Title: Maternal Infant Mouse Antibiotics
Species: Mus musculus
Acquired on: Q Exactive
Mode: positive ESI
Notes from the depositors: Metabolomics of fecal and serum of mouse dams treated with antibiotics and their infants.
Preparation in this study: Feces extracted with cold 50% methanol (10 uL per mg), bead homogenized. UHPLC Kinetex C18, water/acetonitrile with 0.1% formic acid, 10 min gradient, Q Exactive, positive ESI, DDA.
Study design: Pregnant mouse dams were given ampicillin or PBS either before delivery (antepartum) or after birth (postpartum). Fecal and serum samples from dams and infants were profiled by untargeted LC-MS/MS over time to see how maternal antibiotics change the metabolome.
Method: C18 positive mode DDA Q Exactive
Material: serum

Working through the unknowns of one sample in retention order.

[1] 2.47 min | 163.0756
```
163.0756 <27.3> C10H11O2+ (precursor)
119.9754 <3.3>
118.9673 <3.4>
117.9597 <2.4>
116.0707 <11.2>
107.0859 <2.3>
106.0370 <3.8>
105.0700 <4.0>
105.0337 <100.0> C7H5O+ (loss of C3H6O)
100.1121 <2.9>
99.1045 <2.5>
90.9480 <3.8>
89.0598 <3.1>
78.0811 <3.1>
72.0449 <2.4>
57.0704 <3.8>
```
Ion formula C10H11O2+; adduct and structure open. A better scan would help confirm this. (p = 0.98).
Possible structures for C10H10O2 [M+H]+ (probability): Allyl benzoate, C=CCOC(=O)c1ccccc1 0.32 | other 0.68

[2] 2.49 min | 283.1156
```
283.1157 <100.0> C12H20NaO6+ (precursor)
225.0738 <5.6> C9H14NaO5+ (loss of C3H6O)
181.0472 <4.0> C7H10NaO4+
164.9205 <9.6>
163.0758 <24.5> C10H11O2+
140.1277 <3.1>
137.1422 <3.0>
113.0913 <3.2>
105.0338 <4.4> C7H5O+
103.1320 <3.5>
91.8910 <3.4>
89.0599 <4.0> C4H9O2+
87.0444 <5.1> C4H7O2+
67.0776 <2.6>
59.0497 <4.5> C3H7O+
50.0272 <2.5>
```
Tentative composition C12H20NaO6+. A better scan would help confirm this. (p = 0.82).
Possible structures for C12H20O6 [M+Na]+ (probability): 1,2,3-tripropanoylglycerol, CCC(=O)OCC(COC(=O)CC)OC(=O)CC 0.22 | other 0.78

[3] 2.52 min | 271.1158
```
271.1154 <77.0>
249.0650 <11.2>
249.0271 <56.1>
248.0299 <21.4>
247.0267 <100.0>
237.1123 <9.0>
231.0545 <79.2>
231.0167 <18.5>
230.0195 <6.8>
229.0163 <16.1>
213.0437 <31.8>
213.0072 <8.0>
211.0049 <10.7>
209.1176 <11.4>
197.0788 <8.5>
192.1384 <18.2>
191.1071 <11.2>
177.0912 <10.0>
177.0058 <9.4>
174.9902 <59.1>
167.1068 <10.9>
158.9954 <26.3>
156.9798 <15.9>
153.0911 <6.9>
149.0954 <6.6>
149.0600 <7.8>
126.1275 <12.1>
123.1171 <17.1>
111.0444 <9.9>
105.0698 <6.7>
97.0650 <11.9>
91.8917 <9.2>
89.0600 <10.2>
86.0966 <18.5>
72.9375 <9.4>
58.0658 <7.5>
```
Fragments with one fitting formula: 105.0698 C8H9+, 97.0650 C6H9O+, 89.0600 C4H9O2+, 86.0966 C5H12N+.

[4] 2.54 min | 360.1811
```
241.1047 <8.4>
164.9205 <2.3>
164.0789 <12.1>
163.0756 <100.0> C10H11O2+
140.0684 <3.3>
106.0370 <3.1>
105.0337 <41.7> C7H5O+
```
Tentatively Di(propylene glycol) dibenzoate, CC(COCC(C)OC(=O)c1ccccc1)OC(=O)c1ccccc1 (C20H22O5, [M+NH4]+). (p = 0.62).
Possible structures for C20H22O5 [M+NH4]+ (probability): Di(propylene glycol) dibenzoate, CC(COCC(C)OC(=O)c1ccccc1)OC(=O)c1ccccc1 0.62 | 2-(2-benzoyloxypropoxy)propyl benzoate, CC(COC(=O)c1ccccc1)OCC(C)OC(=O)c1ccccc1 0.14 | 2-(1-benzoyloxypropan-2-yloxy)propyl benzoate, CC(COC(=O)c1ccccc1)OC(C)COC(=O)c1ccccc1 0.06 | 3-(3-benzoyloxypropoxy)propyl benzoate, O=C(OCCCOCCCOC(=O)c1ccccc1)c1ccccc1 0.04 | other 0.14

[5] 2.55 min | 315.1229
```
150.0634 <10.0>
149.0601 <100.0> C9H9O2+
105.0337 <15.8> C7H5O+ benzoyl
```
Likely Diethylene glycol dibenzoate, O=C(OCCOCCOC(=O)c1ccccc1)c1ccccc1 (C18H18O5, [M+H]+). (p = 0.84).
Possible structures for C18H18O5 [M+H]+ (probability): Diethylene glycol dibenzoate, O=C(OCCOCCOC(=O)c1ccccc1)c1ccccc1 0.84 | other 0.16

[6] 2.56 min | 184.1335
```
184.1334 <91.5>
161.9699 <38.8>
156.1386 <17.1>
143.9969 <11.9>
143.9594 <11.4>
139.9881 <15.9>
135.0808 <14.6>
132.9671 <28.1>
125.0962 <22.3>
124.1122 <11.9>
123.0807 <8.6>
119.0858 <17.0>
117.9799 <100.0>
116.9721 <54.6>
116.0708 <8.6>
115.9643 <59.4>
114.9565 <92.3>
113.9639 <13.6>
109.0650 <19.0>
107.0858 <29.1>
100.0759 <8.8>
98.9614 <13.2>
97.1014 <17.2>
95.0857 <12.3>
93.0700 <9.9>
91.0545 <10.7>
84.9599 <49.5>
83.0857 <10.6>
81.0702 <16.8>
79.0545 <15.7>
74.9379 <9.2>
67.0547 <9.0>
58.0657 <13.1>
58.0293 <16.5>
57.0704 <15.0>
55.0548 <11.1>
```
Tentative composition C10H18NO2+. Some main peaks are unassigned, so the spectrum may be mixed.

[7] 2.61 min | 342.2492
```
325.2227 <5.0> C15H33O7+ (loss of NH3)
191.1279 <4.0>
164.0790 <4.3>
163.0756 <100.0> C10H11O2+
147.1017 <10.2> C7H15O3+
133.0861 <12.5> C6H13O3+
106.0371 <3.8>
105.0337 <69.8> C7H5O+
103.0755 <11.0> C5H11O2+
89.0599 <35.4> C4H9O2+
87.0442 <3.0>
85.0287 <2.1>
59.0497 <15.2> C3H7O+
```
Ion C15H36NO7+, likely [M+NH4]+ of C15H32O7; structure open. (p = 0.86).
Possible structures for C15H32O7 [M+NH4]+ (probability): CCOCCOCCOCCOCCOCCOCCOC 0.27 | other 0.73

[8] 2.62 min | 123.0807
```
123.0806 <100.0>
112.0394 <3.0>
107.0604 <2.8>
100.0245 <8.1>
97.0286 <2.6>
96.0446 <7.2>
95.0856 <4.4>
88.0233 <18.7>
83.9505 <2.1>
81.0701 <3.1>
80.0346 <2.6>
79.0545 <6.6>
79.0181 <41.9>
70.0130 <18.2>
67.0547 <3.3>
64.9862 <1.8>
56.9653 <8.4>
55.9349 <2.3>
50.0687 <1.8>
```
Ion C8H11O+, likely [M+H]+ of C8H10O; structure open.

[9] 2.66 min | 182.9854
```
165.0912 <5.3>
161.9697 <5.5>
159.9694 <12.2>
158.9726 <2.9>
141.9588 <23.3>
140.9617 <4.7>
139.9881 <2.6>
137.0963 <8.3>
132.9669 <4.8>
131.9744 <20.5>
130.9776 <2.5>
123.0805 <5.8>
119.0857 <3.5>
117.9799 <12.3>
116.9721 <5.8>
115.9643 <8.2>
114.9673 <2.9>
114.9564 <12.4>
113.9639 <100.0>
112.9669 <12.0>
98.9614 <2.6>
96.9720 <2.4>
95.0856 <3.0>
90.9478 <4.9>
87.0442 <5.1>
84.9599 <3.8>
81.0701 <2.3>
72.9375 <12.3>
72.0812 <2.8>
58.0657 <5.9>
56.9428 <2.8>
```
Reads as inorganic or metal-containing ion. (p = 0.80)

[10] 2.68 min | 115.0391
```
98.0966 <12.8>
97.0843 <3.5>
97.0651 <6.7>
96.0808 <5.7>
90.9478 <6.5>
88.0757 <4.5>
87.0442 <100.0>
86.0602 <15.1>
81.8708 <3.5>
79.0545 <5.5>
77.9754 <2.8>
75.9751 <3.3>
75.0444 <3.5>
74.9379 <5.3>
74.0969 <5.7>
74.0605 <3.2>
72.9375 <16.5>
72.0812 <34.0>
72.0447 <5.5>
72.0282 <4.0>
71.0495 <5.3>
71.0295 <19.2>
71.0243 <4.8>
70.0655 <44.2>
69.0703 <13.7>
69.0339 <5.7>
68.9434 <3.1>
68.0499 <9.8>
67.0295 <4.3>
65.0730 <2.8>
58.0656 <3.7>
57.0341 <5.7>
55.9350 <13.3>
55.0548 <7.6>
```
Losses from the precursor: CO to 87.0442. Fragments with one fitting formula: 87.0442 C4H7O2+, 71.0495 C4H7O+, 69.0339 C4H5O+, 55.0548 C4H7+.

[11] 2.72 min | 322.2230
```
317.6717 <2.1>
260.1578 <5.3>
259.1544 <27.2> C13H23O5+ (loss of C2H9NO)
242.1472 <3.6>
241.1435 <25.2> C13H21O4+ (loss of C2H11NO2)
201.1605 <2.0>
174.0846 <9.8>
173.0811 <100.0> C8H13O4+
156.0740 <3.6>
155.0704 <43.3> C8H11O3+
149.0551 <4.0>
138.0634 <2.1>
137.0599 <47.9> C8H9O2+
127.0757 <4.8> C7H11O2+
126.1281 <5.7>
109.0652 <2.4>
90.9767 <2.2>
86.0966 <8.0>
81.0702 <2.7>
74.0968 <2.6>
```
Ion C15H32NO6+, likely [M+NH4]+ of C15H28O6; structure open. (p = 0.79)

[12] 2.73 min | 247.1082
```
247.1078 <4.2> C13H15N2O3+ (precursor)
229.1444 <6.1>
229.1080 <3.7>
229.0975 <10.8> C13H13N2O2+ (loss of H2O)
213.1121 <6.3>
211.1333 <4.4>
205.0974 <16.0> C11H13N2O2+ (loss of C2H2O)
202.1059 <9.1>
201.1025 <68.5> C12H13N2O+ (loss of CH2O2)
189.1137 <4.0>
189.0744 <13.2>
188.0708 <100.0> C11H10NO2+ (loss of C2H5NO)
187.0868 <15.2> C11H11N2O+ (loss of C2H4O2)
170.0602 <9.4> C11H8NO+ (loss of C2H7NO2)
169.0858 <16.0> C9H13O3+ (loss of C4H2N2)
160.0953 <8.8>
160.0884 <4.2>
159.0919 <91.0> C10H11N2+ (loss of C3H4O3)
159.0841 <79.7>
147.1170 <4.7> C11H15+ (loss of C2N2O3)
146.0604 <18.2> C9H8NO+
132.0810 <10.0> C9H10N+
130.0654 <36.6> C9H8N+
127.1120 <30.9>
127.0756 <4.2> C7H11O2+
124.0872 <29.9>
123.0806 <7.7> C8H11O+
122.0272 <42.7>
109.1013 <9.8>
109.0650 <17.9> C7H9O+
105.0008 <3.9>
101.0599 <6.7> C5H9O2+
97.1014 <4.9>
81.0701 <9.9> C6H9+
67.0546 <6.0> C5H7+
57.0340 <5.5> C3H5O+
```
Tentatively N-Acetyltryptophan, CC(=O)NC(Cc1c[nH]c2ccccc12)C(=O)O (C13H14N2O3, [M+H]+). (p = 0.54).
Possible structures for C13H14N2O3 [M+H]+ (probability): N-Acetyltryptophan, CC(=O)NC(Cc1c[nH]c2ccccc12)C(=O)O 0.54 | other 0.46

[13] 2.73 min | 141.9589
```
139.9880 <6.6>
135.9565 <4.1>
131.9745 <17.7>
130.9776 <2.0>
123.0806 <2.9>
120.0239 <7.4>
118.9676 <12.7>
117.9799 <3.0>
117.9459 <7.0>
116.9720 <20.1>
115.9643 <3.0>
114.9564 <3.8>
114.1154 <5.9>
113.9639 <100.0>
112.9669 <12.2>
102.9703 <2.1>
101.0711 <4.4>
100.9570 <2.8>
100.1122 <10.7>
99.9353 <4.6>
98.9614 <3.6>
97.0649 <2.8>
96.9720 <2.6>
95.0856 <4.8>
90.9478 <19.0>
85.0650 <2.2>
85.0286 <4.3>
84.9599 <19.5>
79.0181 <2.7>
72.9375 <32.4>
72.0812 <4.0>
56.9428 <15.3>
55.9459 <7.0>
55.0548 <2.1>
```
Reads as inorganic or metal-containing ion. (p = 0.80)

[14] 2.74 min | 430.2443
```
430.2440 <17.7> C21H36NO8+ (precursor)
242.1388 <3.4>
217.1269 <10.6>
216.1234 <100.0> C10H18NO4+
176.0918 <3.0>
159.0654 <22.8> C7H11O4+
147.1020 <2.3>
133.0861 <7.5> C6H13O3+
123.1170 <26.9> C9H15+
115.0391 <9.3> C5H7O3+
102.0916 <6.5> C5H12NO+
99.0442 <4.7> C5H7O2+
89.0599 <15.1> C4H9O2+
87.0442 <2.8>
84.0810 <5.7> C5H10N+
81.0701 <6.9> C6H9+
59.0497 <4.1> C3H7O+
```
Tentatively COC(=O)CCC(=O)OCCN1C(C)(C)CC(OC(=O)CCC(=O)OC)CC1(C)C (C21H35NO8, [M+H]+). (p = 0.66).
Possible structures for C21H35NO8 [M+H]+ (probability): COC(=O)CCC(=O)OCCN1C(C)(C)CC(OC(=O)CCC(=O)OC)CC1(C)C 0.66 | other 0.34

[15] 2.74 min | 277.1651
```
259.1532 <2.2>
255.8812 <2.6>
241.1438 <10.7> C13H21O4+ (loss of 2 H2O)
213.9230 <6.3>
197.1176 <2.5>
174.0845 <9.2>
173.0812 <98.5> C8H13O4+
165.0914 <4.6> C10H13O2+
156.0739 <4.2>
155.0705 <61.8>
149.0236 <8.8>
138.0633 <10.9>
137.0964 <3.6>
137.0600 <100.0> C8H9O2+
127.0756 <12.6> C7H11O2+
115.0756 <3.9>
111.0443 <9.0> C6H7O2+
109.0650 <18.1> C7H9O+
97.0649 <3.6>
93.0700 <2.9>
90.9767 <2.4>
85.0286 <2.6>
81.0702 <12.6> C6H9+
80.9482 <4.0>
69.0703 <3.2>
```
Tentative composition C13H25O6+. (p = 0.82)

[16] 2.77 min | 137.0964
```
137.0963 <100.0> C9H13O+ (precursor)
128.9511 <80.9>
119.0856 <35.2> C9H11+ (loss of H2O)
113.9639 <14.1>
110.0601 <11.6>
109.1014 <35.2> C8H13+ (loss of CO)
109.0649 <8.0> C7H9O+ (loss of C2H4)
100.9342 <6.5>
95.0857 <54.3> C7H11+ (loss of C2H2O)
93.0700 <52.9> C7H9+ (loss of C2H4O)
91.8908 <9.1>
91.0543 <65.7> C7H7+ (loss of C2H6O)
90.9476 <7.6>
88.9685 <15.1>
81.0701 <70.3> C6H9+ (loss of C3H4O)
80.9023 <6.7>
79.0545 <8.5> C6H7+ (loss of C3H6O)
67.0547 <39.7> C5H7+ (loss of C4H6O)
66.0492 <6.3>
55.9349 <30.2>
55.0184 <13.8> C3H3O+ (loss of C6H10)
```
Ion C9H13O+, likely [M+H]+ of C9H12O; structure open. (p = 0.84)
